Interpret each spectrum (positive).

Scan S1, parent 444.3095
399.2512	52	C18H40O7P+ loss of C2H7N
299.1951	7
299.1621	87	C12H28O6P+
285.1807	16
199.0733	100	C6H16O5P+
143.0107	11	C2H8O5P+
101.0966	19	C6H13O+
98.9847	9	H4O4P+
83.0862	18	C6H11+
Ion C20H47NO7P+, likely [M+NH4]+ of C20H43O7P; structure open. Confidence 0.83. Elutes at 398 s.
Ranked candidates for C20H43O7P [M+NH4]+: CCCCCCOCCOP(=O)(OCCOCCCC)OCCOCCCC (in silico) 0.10; not listed 0.90

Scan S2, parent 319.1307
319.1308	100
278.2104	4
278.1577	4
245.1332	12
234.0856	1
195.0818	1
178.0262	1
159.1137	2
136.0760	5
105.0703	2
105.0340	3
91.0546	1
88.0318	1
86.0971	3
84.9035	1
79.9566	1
Small ions: 136.0760 C8H10NO+, 105.0703 C8H9+, 91.0546 C7H7+, 86.0971 C5H12N+. No confident formula. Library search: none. Elutes at 375 s.

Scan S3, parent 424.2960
383.1549	13
379.2380	26	C24H31N2O2+ loss of C2H7N
221.1286	50	C12H17N2O2+
204.1022	100	C12H14NO2+
161.0963	50	C11H13O+
159.1170	76	C12H15+
Best ion formula, uncertain: C26H38N3O2+. Confidence 0.78. Elutes at 386 s.

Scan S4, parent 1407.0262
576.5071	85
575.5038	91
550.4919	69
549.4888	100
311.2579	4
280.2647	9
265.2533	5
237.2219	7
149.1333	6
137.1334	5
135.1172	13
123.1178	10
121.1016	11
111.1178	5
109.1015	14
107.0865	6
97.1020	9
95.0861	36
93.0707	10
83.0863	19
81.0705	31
Small ions: 135.1172 C10H15+, 121.1016 C9H13+, 109.1015 C8H13+, 95.0861 C7H11+, 81.0705 C6H9+. No confident formula. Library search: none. Elutes at 398 s.

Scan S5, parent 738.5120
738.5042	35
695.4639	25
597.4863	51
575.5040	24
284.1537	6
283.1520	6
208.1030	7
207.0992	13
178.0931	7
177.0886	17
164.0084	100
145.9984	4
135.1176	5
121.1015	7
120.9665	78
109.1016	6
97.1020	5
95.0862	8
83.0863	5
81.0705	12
Small ions: 121.1015 C9H13+, 109.1016 C8H13+, 95.0862 C7H11+, 81.0705 C6H9+. No confident formula. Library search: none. Elutes at 378 s.

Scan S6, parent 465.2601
447.2518	10	C22H40O7P+ loss of H2O
388.7592	8
360.1848	6
311.2580	100	C19H35O3+
237.2214	6	C16H29O+
218.0725	11
194.0815	19
177.0886	7
155.0106	48	C3H8O5P+
149.1321	6	C11H17+
137.0237	23	C7H5O3+
136.9998	5	C3H6O4P+
135.1169	10	C10H15+
121.1014	12	C9H13+
109.1019	5	C8H13+
107.0857	5	C8H11+
105.0704	6	C8H9+
98.9849	15	H4O4P+
97.1018	10	C7H13+
95.0859	11	C7H11+
83.0862	8	C6H11+
81.0706	13	C6H9+
Best ion formula, uncertain: C22H42O8P+. Likely class: Glycerophospholipids. Confidence 0.81. Elutes at 389 s.

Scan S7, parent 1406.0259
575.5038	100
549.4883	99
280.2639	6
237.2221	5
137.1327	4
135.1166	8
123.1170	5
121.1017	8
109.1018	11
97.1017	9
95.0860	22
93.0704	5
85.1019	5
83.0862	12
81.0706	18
Best ion formula, uncertain: C74H148N2NaO16P2+. This ion alone may not settle the call. Some main peaks are unassigned, so the spectrum may be mixed. Elutes at 397 s.

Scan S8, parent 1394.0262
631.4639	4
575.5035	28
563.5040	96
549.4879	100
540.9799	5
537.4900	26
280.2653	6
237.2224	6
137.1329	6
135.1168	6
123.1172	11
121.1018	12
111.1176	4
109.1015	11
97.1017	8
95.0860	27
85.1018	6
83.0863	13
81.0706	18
Small ions: 137.1329 C10H17+, 135.1168 C10H15+, 123.1172 C9H15+, 121.1018 C9H13+, 109.1015 C8H13+, 97.1017 C7H13+, 95.0860 C7H11+, 85.1018 C6H13+, 81.0706 C6H9+. No confident formula. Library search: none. Elutes at 415 s.

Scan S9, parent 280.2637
280.2637	59	C18H34NO+ precursor
263.2371	100	C18H31O+ loss of NH3
245.2265	59	C18H29+ loss of H2O + NH3
175.1483	19
163.1483	21	C12H19+
161.1325	20
149.1326	25	C11H17+
147.1170	22	C11H15+
137.1326	18	C10H17+
135.1170	25	C10H15+
133.1013	26	C10H13+
123.1171	36	C9H15+
121.1016	30	C9H13+
114.0917	17	C6H12NO+
109.1016	69	C8H13+
107.0860	23	C8H11+
100.0763	16	C5H10NO+
97.1017	44	C7H13+
95.0861	98	C7H11+
93.0704	22	C7H9+
83.0862	54	C6H11+
81.0705	81	C6H9+
Probably FA 18:2 amide, C18H33NO, as [M+H]+. Confidence 0.79. Elutes at 414 s.

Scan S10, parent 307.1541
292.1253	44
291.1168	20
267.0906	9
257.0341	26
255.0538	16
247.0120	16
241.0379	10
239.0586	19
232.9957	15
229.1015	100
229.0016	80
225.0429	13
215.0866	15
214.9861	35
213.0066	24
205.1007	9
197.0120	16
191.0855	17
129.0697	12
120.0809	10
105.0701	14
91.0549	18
Reads as calcium adduct ion (CaC12H26N3O2Na+). Confidence 0.54. Elutes at 394 s.

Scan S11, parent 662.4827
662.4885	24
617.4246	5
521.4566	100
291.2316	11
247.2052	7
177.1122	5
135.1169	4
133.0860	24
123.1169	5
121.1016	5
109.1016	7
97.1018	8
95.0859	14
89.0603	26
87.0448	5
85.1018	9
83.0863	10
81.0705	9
Small ions: 133.0860 C6H13O3+, 109.1016 C8H13+, 97.1018 C7H13+, 95.0859 C7H11+, 89.0603 C4H9O2+, 87.0448 C4H7O2+, 85.1018 C6H13+, 81.0705 C6H9+. Candidate ion formulas, none certain: C35H68NO10+, score 0.25. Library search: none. Elutes at 403 s.

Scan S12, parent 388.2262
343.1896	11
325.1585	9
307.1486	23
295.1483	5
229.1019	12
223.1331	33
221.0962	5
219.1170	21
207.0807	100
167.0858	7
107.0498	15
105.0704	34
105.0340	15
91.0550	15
Small ions: 107.0498 C7H7O+, 105.0704 C8H9+. No confident formula. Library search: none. Elutes at 395 s.

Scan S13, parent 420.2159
418.2838	6
384.1222	35
379.1292	24
375.0797	7
366.1163	10
301.8083	6
253.0861	100	C16H13O3+
245.0962	9	C18H13O+
236.9751	8
235.0752	21	C16H11O2+
218.0729	26	C16H10O+•
207.0812	22	C15H11O+
193.0646	21	C14H9O+
183.0324	6
166.0499	15	C8H8NO3+
137.0961	6	C9H13O+
121.0645	5	C8H9O+
118.0415	15	C8H6O+•
105.0703	17	C8H9+
105.0340	39	C7H5O+
Best ion formula, uncertain: C26H30NO4+. Confidence 0.58. Elutes at 389 s.

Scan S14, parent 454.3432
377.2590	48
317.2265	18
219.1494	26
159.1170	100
Candidate ion formulas, none certain: C28H44N3O2+, score 0.77. The first would be C28H43N3O2 as [M+H]+. If C28H44N3O2+: assigned ions: 377.2590 C25H33N2O+, 219.1494 C13H19N2O+, 159.1170 C12H15+. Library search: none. Elutes at 399 s.

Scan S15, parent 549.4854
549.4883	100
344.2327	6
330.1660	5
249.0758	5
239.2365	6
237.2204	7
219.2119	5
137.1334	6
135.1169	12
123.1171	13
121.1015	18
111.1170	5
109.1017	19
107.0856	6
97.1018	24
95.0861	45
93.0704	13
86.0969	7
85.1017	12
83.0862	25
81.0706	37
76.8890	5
Small ions: 135.1169 C10H15+, 123.1171 C9H15+, 121.1015 C9H13+, 111.1170 C8H15+, 109.1017 C8H13+, 107.0856 C8H11+, 97.1018 C7H13+, 95.0861 C7H11+, 93.0704 C7H9+, 86.0969 C5H12N+, 85.1017 C6H13+, 83.0862 C6H11+. No confident formula. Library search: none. Elutes at 375 s.

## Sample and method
Species: Alteromonas
Instrument: Q Exactive
Genotype: wild type
Medium: iron-free medium
Extract: PPL SPE, not acidified
Dataset: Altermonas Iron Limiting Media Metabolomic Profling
Tags: Altermonas, Petrobactin, Siderophores, Metabolomics
